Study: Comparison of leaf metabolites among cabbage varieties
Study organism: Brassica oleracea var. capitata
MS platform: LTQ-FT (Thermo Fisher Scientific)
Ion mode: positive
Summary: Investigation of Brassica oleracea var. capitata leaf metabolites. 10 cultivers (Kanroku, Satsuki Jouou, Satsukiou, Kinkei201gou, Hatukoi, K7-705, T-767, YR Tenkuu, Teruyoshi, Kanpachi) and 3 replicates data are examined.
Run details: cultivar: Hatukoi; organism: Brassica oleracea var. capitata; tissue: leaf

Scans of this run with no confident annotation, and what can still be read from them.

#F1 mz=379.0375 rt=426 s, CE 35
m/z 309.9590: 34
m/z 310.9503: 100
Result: Reads as inorganic or metal-containing ion. A better scan would help confirm this. Confidence 0.78.

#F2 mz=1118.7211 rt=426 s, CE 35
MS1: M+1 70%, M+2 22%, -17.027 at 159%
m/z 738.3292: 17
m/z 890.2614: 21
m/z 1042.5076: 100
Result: Tentative composition C60H96N9O11+. This ion alone may not settle the call. Some main peaks are unassigned, so the spectrum may be mixed.

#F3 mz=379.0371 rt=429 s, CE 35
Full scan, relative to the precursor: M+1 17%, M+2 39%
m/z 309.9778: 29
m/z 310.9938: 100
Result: Reads as inorganic or metal-containing ion. A better scan would help confirm this. Confidence 0.78.

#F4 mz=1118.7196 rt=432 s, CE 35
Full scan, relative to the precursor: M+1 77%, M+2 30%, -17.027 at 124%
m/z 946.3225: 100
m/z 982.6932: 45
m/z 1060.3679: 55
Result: Tentative composition C60H96N9O11+. This ion alone may not settle the call. Some main peaks are unassigned, so the spectrum may be mixed.

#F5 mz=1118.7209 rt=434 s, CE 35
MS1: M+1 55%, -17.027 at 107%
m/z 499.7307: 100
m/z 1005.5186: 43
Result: Tentative composition C60H96N9O11+. This ion alone may not settle the call. Some main peaks are unassigned, so the spectrum may be mixed.

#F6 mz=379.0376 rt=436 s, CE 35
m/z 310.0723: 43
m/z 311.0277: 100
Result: Reads as inorganic or metal-containing ion. A better scan would help confirm this. Confidence 0.78.

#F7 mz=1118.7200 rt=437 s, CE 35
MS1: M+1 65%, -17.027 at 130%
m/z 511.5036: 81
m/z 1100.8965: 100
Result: Tentative composition C60H96N9O11+. This ion alone may not settle the call. Some main peaks are unassigned, so the spectrum may be mixed.

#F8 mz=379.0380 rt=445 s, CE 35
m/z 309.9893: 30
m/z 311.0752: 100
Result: Reads as inorganic or metal-containing ion. A better scan would help confirm this. Confidence 0.78.

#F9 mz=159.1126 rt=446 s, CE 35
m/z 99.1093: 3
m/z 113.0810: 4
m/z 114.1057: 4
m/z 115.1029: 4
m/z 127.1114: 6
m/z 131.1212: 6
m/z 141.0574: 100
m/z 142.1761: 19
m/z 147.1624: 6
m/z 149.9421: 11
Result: The ion is C7H15N2O2+. A better scan would help confirm this. Some main peaks are unassigned, so the spectrum may be mixed.

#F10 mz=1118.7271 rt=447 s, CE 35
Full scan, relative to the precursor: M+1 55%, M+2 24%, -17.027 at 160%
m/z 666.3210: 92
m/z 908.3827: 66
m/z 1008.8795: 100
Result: Tentative composition C60H96N9O11+. This ion alone may not settle the call. Some main peaks are unassigned, so the spectrum may be mixed.

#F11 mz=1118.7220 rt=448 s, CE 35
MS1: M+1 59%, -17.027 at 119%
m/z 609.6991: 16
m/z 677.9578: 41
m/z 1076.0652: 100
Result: Tentative composition C60H96N9O11+. This ion alone may not settle the call. Some main peaks are unassigned, so the spectrum may be mixed.

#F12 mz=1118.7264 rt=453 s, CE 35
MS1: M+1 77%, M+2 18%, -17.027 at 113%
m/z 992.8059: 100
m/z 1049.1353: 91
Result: Tentative composition C60H96N9O11+. This ion alone may not settle the call. Some main peaks are unassigned, so the spectrum may be mixed.

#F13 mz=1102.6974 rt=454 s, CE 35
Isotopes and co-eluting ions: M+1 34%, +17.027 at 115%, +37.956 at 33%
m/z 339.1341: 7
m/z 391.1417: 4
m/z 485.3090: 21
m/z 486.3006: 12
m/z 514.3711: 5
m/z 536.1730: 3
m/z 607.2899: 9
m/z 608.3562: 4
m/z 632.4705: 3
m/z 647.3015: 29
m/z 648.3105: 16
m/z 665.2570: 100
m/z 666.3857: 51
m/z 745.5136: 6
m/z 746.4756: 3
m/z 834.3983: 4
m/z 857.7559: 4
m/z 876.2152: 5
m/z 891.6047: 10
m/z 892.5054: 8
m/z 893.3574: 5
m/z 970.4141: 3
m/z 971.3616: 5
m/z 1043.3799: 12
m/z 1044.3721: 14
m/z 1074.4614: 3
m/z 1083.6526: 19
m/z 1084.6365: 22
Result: [M+H]+ of C60H92N8O11; a weak lead is Aureobasidin A, CCC(C)C1NC(=O)C2CCCN2C(=O)C(Cc2ccccc2)N(C)C(=O)C(Cc2ccccc2)NC(=O)C(C(C)C)N(C)C(=O)C(C(C)CC)OC(=O)C(C(C)(C)O)N(C)C(=O)C(CC(C)C)NC(=O)C(C(C)C)N(C)C1=O or something close to it. The selected precursor is its M+1 isotope peak. Confidence 0.52.

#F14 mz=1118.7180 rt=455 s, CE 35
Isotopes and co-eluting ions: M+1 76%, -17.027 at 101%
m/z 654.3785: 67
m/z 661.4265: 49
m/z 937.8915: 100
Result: Tentative composition C60H96N9O11+. This ion alone may not settle the call. Confidence 0.80.

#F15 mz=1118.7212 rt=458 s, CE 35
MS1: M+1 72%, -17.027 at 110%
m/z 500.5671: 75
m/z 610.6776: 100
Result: Tentative composition C60H96N9O11+. This ion alone may not settle the call. Some main peaks are unassigned, so the spectrum may be mixed.

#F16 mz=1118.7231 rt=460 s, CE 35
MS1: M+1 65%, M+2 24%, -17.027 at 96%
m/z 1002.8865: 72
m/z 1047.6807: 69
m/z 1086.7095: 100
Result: Tentative composition C60H96N9O11+. This ion alone may not settle the call.

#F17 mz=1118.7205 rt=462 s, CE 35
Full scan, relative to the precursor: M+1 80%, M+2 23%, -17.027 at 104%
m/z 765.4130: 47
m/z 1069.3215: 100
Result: Tentative composition C60H96N9O11+. This ion alone may not settle the call. Some main peaks are unassigned, so the spectrum may be mixed.

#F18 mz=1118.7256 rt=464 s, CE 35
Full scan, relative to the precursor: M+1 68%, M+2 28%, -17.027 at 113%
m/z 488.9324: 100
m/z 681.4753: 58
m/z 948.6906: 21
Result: Tentative composition C60H96N9O11+. This ion alone may not settle the call. Some main peaks are unassigned, so the spectrum may be mixed.

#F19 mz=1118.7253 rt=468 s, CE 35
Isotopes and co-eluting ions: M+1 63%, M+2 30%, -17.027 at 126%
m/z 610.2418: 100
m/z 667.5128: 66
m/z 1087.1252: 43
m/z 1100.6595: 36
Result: Tentative composition C60H96N9O11+. This ion alone may not settle the call. Some main peaks are unassigned, so the spectrum may be mixed.
